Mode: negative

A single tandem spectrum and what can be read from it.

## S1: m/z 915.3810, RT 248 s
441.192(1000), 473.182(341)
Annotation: Tentative composition C50H59O16-. (p = 0.83).
Fragment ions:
  473.182 = C25H29O9-
  441.192 = C25H29O7-
